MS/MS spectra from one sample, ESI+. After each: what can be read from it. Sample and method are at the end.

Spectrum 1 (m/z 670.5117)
strong (>30%): 283.2631 [C18H35O2+] 670.5153 [C34H72NO11+ (precursor)]
medium (5-30%): 653.4808 [C34H69O11+]
weak (<5%): 653.4498
Call: Tentatively CCCCCCCCCCCCCCCC(=O)OCCOCCOCCOCCOCCOCCOCCOCCOCCO or a related isomer (C34H68O11, [M+NH4]+). A better scan would help confirm this. (p = 0.52). RT = 34.7 min.
Chance of each structure for C34H68O11 [M+NH4]+: 0.52 CCCCCCCCCCCCCCCC(=O)OCCOCCOCCOCCOCCOCCOCCOCCOCCO; 0.48 none of these

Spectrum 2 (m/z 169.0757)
strong (>30%): 169.0758 [C11H9N2+ (precursor)] 115.0531 [C9H7+]
medium (5-30%): 141.0534 142.0656 [C10H8N+] 89.0389 [C7H5+]
weak (<5%): 81.0682 56.0545
Call: [M+H]+ of C11H8N2; probably 5-Carboline, c1ccc2c(c1)[nH]c1ccncc12 or a near isomer. (p = 0.73). RT = 34.7 min.
Chance of each structure for C11H8N2 [M+H]+: 0.30 Norharman, c1ccc2c(c1)[nH]c1cnccc12; 0.05 5-Carboline, c1ccc2c(c1)[nH]c1ccncc12; 0.65 none of these

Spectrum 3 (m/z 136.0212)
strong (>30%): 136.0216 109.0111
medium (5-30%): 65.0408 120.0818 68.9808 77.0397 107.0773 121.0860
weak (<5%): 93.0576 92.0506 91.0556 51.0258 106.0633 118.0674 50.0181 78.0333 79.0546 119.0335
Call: Ion formula C7H6NS+; adduct and structure open. A better scan would help confirm this. RT = 34.8 min

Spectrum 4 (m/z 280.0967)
strong (>30%): 149.0226 [C8H5O3+] 150.0258 280.0978 [C17H14NO3+ (precursor)] 202.0494 [C11H8NO3+]
medium (5-30%): 201.0448 174.0539 [C10H8NO2+] 121.0284 [C7H5O2+] 93.0325 [C6H5O+] 77.0426 171.0362
weak (<5%): 122.0303
Call: Ion formula probably C17H14NO3+. (p = 0.53). RT = 34.8 min

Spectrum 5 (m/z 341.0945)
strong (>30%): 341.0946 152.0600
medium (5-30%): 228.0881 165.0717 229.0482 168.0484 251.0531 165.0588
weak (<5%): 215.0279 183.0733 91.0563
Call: Ion formula probably C19H18O4P+. RT = 34.8 min

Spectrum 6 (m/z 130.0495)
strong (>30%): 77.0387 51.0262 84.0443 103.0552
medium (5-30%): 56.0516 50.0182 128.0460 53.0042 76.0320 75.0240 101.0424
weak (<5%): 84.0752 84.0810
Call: Ion formula C5H8NO3+; adduct and structure open. Some main peaks are unassigned, so the spectrum may be mixed. RT = 34.8 min

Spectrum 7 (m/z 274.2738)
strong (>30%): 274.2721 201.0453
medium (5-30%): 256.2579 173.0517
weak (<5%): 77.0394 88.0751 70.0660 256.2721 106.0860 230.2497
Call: Ion formula probably C16H36NO2+. RT = 34.8 min

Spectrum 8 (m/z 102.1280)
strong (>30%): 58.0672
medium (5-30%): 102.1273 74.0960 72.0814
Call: Ion formula C6H16N+; adduct and structure open. A better scan would help confirm this. Some main peaks are unassigned, so the spectrum may be mixed. RT = 34.8 min

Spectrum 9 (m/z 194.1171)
strong (>30%): 135.0434 [C8H7O2+] 107.0507
medium (5-30%): 77.0397 [C6H5+] 79.0544 [C6H7+] 58.0683 91.0565 194.1166 [C11H16NO2+ (precursor)] 80.0510 50.0222 178.0606
weak (<5%): 152.0568
Call: Ion formula C11H16NO2+; adduct and structure open. A better scan would help confirm this. (p = 0.98). RT = 34.8 min.
Chance of each structure: 0.13 (4-carboxyphenyl)methyl-trimethylazanium, C[N+](C)(C)Cc1ccc(C(=O)O)cc1 as [M]+; 0.03 2-phenyl-2-(trimethylazaniumyl)acetate, C[N+](C)(C)C(C(=O)[O-])c1ccccc1 as [M+H]+; 0.03 C[N+](C)(C)CC(=O)c1ccc(O)cc1 as [M]+ (in silico); 0.81 none of these

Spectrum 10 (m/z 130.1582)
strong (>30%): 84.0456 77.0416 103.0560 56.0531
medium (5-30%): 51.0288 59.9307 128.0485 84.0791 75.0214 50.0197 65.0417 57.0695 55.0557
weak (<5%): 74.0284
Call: Ion formula C8H20N+; adduct and structure open. Some main peaks are unassigned, so the spectrum may be mixed. RT = 34.8 min

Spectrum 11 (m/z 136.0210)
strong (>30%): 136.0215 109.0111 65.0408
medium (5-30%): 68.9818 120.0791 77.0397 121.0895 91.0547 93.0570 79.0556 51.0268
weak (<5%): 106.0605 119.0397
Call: Ion formula C7H6NS+; adduct and structure open. A better scan would help confirm this. RT = 34.8 min

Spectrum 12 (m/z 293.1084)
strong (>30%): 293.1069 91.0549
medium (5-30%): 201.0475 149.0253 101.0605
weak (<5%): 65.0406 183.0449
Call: C19H18OP+; most likely C19H17OP as [M+H]+. No structure assigned. RT = 34.8 min

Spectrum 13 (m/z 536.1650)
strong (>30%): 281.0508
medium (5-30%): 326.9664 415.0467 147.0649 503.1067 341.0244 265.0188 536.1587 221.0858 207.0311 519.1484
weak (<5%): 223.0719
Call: Reads as siloxane background ion. (p = 0.95). RT = 34.8 min

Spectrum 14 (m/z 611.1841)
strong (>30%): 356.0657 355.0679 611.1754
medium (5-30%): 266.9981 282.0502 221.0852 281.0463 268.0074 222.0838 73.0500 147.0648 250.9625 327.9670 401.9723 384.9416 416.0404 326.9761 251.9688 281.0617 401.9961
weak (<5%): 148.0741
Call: Reads as siloxane background ion. (p = 0.95). RT = 34.8 min

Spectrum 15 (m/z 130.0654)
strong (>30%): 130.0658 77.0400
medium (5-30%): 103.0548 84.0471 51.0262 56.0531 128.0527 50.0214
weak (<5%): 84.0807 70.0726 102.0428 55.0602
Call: Mass differences fit HCN to 103.0548. By mass alone: 103.0548 C8H7+. No formula scored well. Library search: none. RT = 34.9 min

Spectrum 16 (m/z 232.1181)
strong (>30%): 232.1177 [C10H18NO5+ (precursor)] 214.1059 [C10H16NO4+]
medium (5-30%): 184.0936 214.1409 70.0657 [C4H8N+] 112.0735 81.0332 [C5H5O+] 84.0810 [C5H10N+] 142.0894 71.0513 83.0760 112.1120 [C7H14N+]
weak (<5%): 57.0380 96.0775 85.0286 [C4H5O2+] 68.0503 [C4H6N+] 145.0562 100.0752 [C5H10NO+] 80.9481
Call: Ion formula probably C10H18NO5+. The call may need more than this one scan. (p = 0.84). RT = 34.9 min

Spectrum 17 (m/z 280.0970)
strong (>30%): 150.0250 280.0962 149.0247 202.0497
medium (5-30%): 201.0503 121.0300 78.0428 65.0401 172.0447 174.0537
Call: Ion formula probably C18H16OP+. The selected precursor is its M+1 isotope peak. RT = 34.9 min

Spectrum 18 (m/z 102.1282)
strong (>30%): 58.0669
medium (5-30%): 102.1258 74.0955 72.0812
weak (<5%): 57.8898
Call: Ion formula C6H16N+; adduct and structure open. A better scan would help confirm this. Some main peaks are unassigned, so the spectrum may be mixed. RT = 34.9 min

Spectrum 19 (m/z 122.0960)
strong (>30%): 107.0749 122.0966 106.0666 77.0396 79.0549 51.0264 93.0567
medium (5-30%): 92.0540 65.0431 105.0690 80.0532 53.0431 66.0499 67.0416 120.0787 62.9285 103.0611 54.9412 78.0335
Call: C8H12N+; most likely C8H11N as [M+H]+. No structure assigned. RT = 34.9 min

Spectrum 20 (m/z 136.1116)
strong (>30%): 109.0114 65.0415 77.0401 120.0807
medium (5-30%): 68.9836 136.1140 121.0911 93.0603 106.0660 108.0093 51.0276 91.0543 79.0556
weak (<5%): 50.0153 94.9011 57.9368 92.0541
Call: Ion formula C9H14N+; adduct and structure open. RT = 34.9 min

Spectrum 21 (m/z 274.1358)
strong (>30%): 201.0480 [C12H10OP+]
medium (5-30%): 256.2670 274.1391 173.0479 106.0878 70.0668 77.0404 88.0761 128.0626 171.0401
weak (<5%): 57.0743
Call: Ion formula probably C16H21NOP+. (p = 0.56). RT = 34.9 min

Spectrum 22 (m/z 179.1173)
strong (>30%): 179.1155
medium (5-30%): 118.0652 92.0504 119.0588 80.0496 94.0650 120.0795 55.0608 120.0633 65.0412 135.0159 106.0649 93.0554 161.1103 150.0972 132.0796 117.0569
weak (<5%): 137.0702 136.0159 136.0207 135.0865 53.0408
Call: Mass differences fit C3H6 to 137.0702. By mass alone: 118.0652 C8H8N+, 106.0649 C7H8N+, 94.0650 C6H8N+, 92.0504 C6H6N+, 80.0496 C5H6N+. No formula scored well. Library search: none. RT = 34.9 min

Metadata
Source given for the study: vinegar
MS platform: Agilent 5977B,  TripleTOF5600
Material: commercial vinegar
Study: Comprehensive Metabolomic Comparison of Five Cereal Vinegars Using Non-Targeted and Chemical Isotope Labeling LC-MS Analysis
